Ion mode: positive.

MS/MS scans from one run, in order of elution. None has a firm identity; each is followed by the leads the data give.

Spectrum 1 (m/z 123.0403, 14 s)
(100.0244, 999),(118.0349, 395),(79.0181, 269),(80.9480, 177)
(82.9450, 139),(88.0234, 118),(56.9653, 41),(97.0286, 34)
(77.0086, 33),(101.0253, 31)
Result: Likely magnesium adduct ion: MgC4H7N2O+.

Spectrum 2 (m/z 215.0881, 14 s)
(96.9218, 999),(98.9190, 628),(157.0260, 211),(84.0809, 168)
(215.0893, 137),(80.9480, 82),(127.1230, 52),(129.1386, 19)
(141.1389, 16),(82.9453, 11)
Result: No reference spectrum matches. No confident formula.

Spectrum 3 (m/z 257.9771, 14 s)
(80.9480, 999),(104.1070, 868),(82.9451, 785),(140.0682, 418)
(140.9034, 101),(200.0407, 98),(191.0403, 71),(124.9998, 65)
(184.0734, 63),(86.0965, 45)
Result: Reads as inorganic or metal-containing ion. This scan alone may not settle the call.

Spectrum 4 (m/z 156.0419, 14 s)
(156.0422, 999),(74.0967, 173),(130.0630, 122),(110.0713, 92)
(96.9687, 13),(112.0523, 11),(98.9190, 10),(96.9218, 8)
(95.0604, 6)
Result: Reads as inorganic or metal-containing ion. This scan alone may not settle the call.

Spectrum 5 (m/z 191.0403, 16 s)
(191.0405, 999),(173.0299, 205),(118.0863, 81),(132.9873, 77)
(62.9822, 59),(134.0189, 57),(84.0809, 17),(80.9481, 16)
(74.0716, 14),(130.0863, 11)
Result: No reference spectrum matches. No confident formula. Neutral losses: H2O to 173.0299.

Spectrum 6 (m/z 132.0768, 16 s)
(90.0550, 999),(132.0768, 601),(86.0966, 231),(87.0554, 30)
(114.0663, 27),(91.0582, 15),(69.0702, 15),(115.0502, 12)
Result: Likely Creatine, CN(CC(=O)O)C(=N)N (C4H9N3O2, [M+H]+). Class: Carboxylic acids and derivatives.
Assigned peaks: 90.0550 C3H8NO2+ (loss of CH2N2); 132.0768 C4H10N3O2+ (precursor)
Ranked candidates for C4H9N3O2 [M+H]+: 89% Creatine, CN(CC(=O)O)C(=N)N; 11% other

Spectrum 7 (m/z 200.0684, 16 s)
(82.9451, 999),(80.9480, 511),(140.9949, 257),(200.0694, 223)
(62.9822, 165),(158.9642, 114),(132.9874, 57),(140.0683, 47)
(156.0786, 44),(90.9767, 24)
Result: Best ion formula, uncertain: C7H15KNO3+. This ion alone may not settle the call. Some main peaks are unassigned, so the spectrum may be mixed.

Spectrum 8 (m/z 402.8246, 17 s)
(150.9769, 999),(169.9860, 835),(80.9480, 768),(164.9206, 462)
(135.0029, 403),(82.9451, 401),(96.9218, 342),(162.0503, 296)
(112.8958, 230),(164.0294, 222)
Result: Reads as inorganic or metal-containing ion.

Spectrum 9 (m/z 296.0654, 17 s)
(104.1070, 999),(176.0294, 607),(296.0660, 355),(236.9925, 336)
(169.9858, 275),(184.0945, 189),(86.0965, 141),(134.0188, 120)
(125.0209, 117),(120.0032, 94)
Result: Likely Glycero-3-phosphocholine, C[N+](C)(C)CCOP(=O)([O-])OCC(O)CO (C8H20NO6P, [M+K]+).
Assigned peaks: 86.0965 C5H12N+; 104.1070 C5H14NO+ choline; 236.9925 C5H11KO6P+ (loss of C3H9N); 296.0660 C8H20KNO6P+ (precursor)
Ranked candidates for C8H20NO6P [M+K]+: 79% Glycero-3-phosphocholine, C[N+](C)(C)CCOP(=O)([O-])OCC(O)CO; 21% other

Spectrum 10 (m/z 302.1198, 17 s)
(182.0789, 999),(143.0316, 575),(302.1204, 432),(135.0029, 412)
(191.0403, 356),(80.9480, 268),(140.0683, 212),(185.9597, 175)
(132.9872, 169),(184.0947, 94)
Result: Best ion formula, uncertain: C11H21NNaO7+. This scan alone may not settle the call.
Assigned peaks: 140.0683 C5H11NNaO2+; 143.0316 C4H8NaO4+; 182.0789 C7H13NNaO3+; 184.0947 C7H15NNaO3+; 302.1204 C11H21NNaO7+ (precursor)
Ranked candidates for C11H21NO7 [M+Na]+: 8% CC(C)C(NC(C=O)C(O)C(O)C(O)CO)C(=O)O; 3% N-(1-deoxy-fructopyranos-1-yl)-valine betaine, CC(C)C(NCC1(O)OCC(O)C(O)C1O)C(=O)O; 89% other

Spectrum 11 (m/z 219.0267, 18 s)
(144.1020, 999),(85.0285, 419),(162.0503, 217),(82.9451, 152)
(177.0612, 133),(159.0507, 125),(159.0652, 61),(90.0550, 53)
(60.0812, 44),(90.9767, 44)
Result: Best ion formula, uncertain: C6H12KO6+. This ion alone may not settle the call. Some main peaks are unassigned, so the spectrum may be mixed.

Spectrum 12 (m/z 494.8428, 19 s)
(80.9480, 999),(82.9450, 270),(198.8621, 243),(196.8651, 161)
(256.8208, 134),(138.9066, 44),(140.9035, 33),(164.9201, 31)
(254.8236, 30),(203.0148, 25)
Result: Reads as inorganic or metal-containing ion.

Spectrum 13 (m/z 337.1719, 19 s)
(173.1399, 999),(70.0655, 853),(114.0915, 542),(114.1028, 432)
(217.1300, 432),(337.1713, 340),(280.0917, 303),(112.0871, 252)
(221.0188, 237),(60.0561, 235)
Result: Best ion formula, uncertain: C12H25N4O7+.
Assigned peaks: 70.0655 C4H8N+; 112.0871 C5H10N3+; 114.0915 C6H12NO+; 114.1028 C5H12N3+; 173.1399 C7H17N4O+; 217.1300 C8H17N4O3+; 337.1713 C12H25N4O7+ (precursor)

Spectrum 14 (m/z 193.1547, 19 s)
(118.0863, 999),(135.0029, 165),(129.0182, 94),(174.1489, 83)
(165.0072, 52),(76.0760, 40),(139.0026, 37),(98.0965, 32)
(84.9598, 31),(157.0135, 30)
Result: Best ion formula, uncertain: C8H21N2O3+. This ion alone may not settle the call.
Assigned peaks: 118.0863 C5H12NO2+ (loss of C3H9NO)

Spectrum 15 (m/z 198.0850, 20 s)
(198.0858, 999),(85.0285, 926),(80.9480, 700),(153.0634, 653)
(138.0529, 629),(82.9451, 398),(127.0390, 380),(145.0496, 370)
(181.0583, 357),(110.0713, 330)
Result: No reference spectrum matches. No confident formula. Neutral losses: NH3 to 181.0583, CH3NO to 153.0634. Low-mass fragments fit 85.0285 C4H5O2+.

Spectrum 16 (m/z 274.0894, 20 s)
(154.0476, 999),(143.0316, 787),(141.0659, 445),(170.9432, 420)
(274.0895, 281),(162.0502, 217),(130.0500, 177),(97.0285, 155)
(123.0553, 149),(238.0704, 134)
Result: [M+Na]+ of C9H17NO7; best candidate, uncertain: CC(NC(C=O)C(O)C(O)C(O)CO)C(=O)O. This scan alone may not settle the call.
Assigned peaks: 97.0285 C5H5O2+; 130.0500 C5H8NO3+; 143.0316 C4H8NaO4+; 154.0476 C5H9NNaO3+; 274.0895 C9H17NNaO7+ (precursor)
Ranked candidates for C9H17NO7 [M+Na]+: 68% CC(NC(C=O)C(O)C(O)C(O)CO)C(=O)O; 3% CC(NC1C(O)OC(CO)C(O)C1O)C(=O)O (in silico); 29% other

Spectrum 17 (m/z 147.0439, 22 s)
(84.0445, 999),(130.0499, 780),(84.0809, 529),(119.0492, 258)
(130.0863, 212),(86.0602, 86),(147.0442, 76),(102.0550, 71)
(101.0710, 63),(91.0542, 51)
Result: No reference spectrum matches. No confident formula. Neutral losses: CO to 119.0492. Low-mass fragments fit 91.0542 C7H7+, 86.0602 C4H8NO+, 84.0809 C5H10N+, 84.0445 C4H6NO+.

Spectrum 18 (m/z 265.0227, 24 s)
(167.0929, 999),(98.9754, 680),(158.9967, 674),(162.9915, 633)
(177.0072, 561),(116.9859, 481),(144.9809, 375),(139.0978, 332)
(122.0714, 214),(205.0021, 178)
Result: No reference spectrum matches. No confident formula. Neutral losses: C2H4O2 to 205.0021.

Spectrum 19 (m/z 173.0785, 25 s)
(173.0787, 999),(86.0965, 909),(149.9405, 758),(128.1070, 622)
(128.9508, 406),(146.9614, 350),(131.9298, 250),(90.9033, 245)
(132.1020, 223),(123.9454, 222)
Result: Reads as inorganic or metal-containing ion.

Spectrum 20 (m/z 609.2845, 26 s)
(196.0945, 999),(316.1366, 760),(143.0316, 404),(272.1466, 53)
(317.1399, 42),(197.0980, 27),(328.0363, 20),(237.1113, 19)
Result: Best ion formula, uncertain: C24H46N2NaO14+. Class: Carboxylic acids and derivatives.
Assigned peaks: 143.0316 C4H8NaO4+; 196.0945 C8H15NNaO3+; 272.1466 C11H23NNaO5+; 316.1366 C12H23NNaO7+

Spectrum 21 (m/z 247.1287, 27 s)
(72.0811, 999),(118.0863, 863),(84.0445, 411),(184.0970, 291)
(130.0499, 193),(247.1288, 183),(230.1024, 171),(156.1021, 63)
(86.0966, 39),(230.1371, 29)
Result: Likely gamma-glutamylvaline, CC(C)C(NC(=O)CCC(N)C(=O)O)C(=O)O (C10H18N2O5, [M+H]+). Class: Carboxylic acids and derivatives.
Assigned peaks: 72.0811 C4H10N+ valine immonium; 84.0445 C4H6NO+; 118.0863 C5H12NO2+; 130.0499 C5H8NO3+; 156.1021 C8H14NO2+ (loss of C2H5NO3); 184.0970 C9H14NO3+ (loss of CH5NO2); 230.1024 C10H16NO5+ (loss of NH3); 247.1288 C10H19N2O5+ (precursor)
Ranked candidates for C10H18N2O5 [M+H]+: 71% gamma-glutamylvaline, CC(C)C(NC(=O)CCC(N)C(=O)O)C(=O)O; 4% 2-amino-5-[[(1S)-1-carboxybutyl]amino]-5-oxopentanoic acid, CCCC(NC(=O)CCC(N)C(=O)O)C(=O)O; 25% other

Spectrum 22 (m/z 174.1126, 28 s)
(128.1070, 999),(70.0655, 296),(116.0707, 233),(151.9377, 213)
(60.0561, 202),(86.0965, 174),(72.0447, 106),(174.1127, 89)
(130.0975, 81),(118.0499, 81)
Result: [M+H]+ of C8H15NO3; best candidate, uncertain: CC(=O)CC(C)NC(C)C(=O)O. Class: Carboxylic acids and derivatives.
Assigned peaks: 70.0655 C4H8N+; 72.0447 C3H6NO+; 86.0965 C5H12N+ (loss of C3H4O3); 116.0707 C5H10NO2+ (loss of C3H6O); 118.0499 C4H8NO3+ (loss of C4H8); 128.1070 C7H14NO+ (loss of CH2O2); 174.1127 C8H16NO3+ (precursor)
Ranked candidates for C8H15NO3 [M+H]+: 56% CC(=O)CC(C)NC(C)C(=O)O; 7% N-acetyl-l-leucine, CC(=O)NC(CC(C)C)C(=O)O; 37% other

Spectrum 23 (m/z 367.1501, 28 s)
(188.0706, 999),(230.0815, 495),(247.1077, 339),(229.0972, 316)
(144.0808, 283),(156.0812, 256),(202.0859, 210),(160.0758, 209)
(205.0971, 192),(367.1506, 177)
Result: Likely 1-beta-D-Glucopyranosyl-L-tryptophan, NC(Cc1cn(C2OC(CO)C(O)C(O)C2O)c2ccccc12)C(=O)O or a close isomer (C17H22N2O7, [M+H]+).
Assigned peaks: 144.0808 C10H10N+; 156.0812 C11H10N+; 160.0758 C10H10NO+; 188.0706 C11H10NO2+; 202.0859 C12H12NO2+; 205.0971 C11H13N2O2+; 229.0972 C13H13N2O2+; 230.0815 C13H12NO3+; 247.1077 C13H15N2O3+; 367.1506 C17H23N2O7+ (precursor)
Ranked candidates for C17H22N2O7 [M+H]+: 30% Tryptophan 2-C-mannoside, NC(Cc1c(C2OC(CO)C(O)C(O)C2O)[nH]c2ccccc12)C(=O)O; 12% O=C(O)C1Cc2c([nH]c3ccccc23)C(C(O)C(O)C(O)C(O)CO)N1; 10% 1-beta-D-Glucopyranosyl-L-tryptophan, NC(Cc1cn(C2OC(CO)C(O)C(O)C2O)c2ccccc12)C(=O)O; 48% other

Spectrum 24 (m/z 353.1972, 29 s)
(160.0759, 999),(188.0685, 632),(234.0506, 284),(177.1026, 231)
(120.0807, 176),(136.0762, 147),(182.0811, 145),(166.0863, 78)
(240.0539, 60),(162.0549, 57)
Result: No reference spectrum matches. Tentative formulas, best first: C20H25N4O2+ (62% of fragment height). Low-mass fragments fit 136.0762 C8H10NO+, 120.0807 C8H10N+.

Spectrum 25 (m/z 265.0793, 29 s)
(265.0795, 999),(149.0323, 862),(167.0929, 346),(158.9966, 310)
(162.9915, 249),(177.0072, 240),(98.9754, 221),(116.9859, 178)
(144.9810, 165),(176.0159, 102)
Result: Likely Thymidine, Cc1cn(C2CC(O)C(CO)O2)c(=O)[nH]c1=O (C10H14N2O5, [M+Na]+).

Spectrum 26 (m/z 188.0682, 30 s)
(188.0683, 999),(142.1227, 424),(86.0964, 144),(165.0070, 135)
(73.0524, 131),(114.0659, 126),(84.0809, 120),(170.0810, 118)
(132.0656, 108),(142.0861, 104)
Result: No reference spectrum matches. No confident formula. Low-mass fragments fit 132.0656 C5H10NO3+, 114.0659 C4H8N3O+, 84.0809 C5H10N+.

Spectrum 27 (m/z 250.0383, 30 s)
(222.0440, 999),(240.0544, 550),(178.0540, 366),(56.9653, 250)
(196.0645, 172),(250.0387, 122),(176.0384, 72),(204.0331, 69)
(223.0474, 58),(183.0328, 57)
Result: Likely calcium adduct ion: CaC10H12NO4+.

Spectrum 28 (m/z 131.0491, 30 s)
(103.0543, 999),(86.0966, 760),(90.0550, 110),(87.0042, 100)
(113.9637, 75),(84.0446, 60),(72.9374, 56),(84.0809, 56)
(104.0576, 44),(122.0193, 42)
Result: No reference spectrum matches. No confident formula. Neutral losses: CO to 103.0543. Low-mass fragments fit 103.0543 C8H7+, 84.0809 C5H10N+.

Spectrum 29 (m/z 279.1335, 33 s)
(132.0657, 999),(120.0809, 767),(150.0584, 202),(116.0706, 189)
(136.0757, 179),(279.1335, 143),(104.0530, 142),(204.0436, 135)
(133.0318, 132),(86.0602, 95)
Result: Likely NC(Cc1ccccc1)C(=O)N1CC(O)CC1C(=O)O or a close isomer (C14H18N2O4, [M+H]+). Class: Carboxylic acids and derivatives.
Assigned peaks: 86.0602 C4H8NO+; 116.0706 C5H10NO2+; 120.0809 C8H10N+; 132.0657 C5H10NO3+; 136.0757 C8H10NO+; 279.1335 C14H19N2O4+ (precursor)
Ranked candidates for C14H18N2O4 [M+H]+: 76% NC(Cc1ccccc1)C(=O)N1CC(O)CC1C(=O)O; 24% other

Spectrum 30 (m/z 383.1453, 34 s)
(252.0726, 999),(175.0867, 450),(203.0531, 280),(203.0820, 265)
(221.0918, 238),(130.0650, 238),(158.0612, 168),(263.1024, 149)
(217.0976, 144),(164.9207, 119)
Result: Best ion formula, uncertain: C17H23N2O8+.
Assigned peaks: 130.0650 C9H8N+; 175.0867 C10H11N2O+; 203.0820 C11H11N2O2+; 217.0976 C12H13N2O2+; 221.0918 C11H13N2O3+; 252.0726 C8H14NO8+; 263.1024 C13H15N2O4+
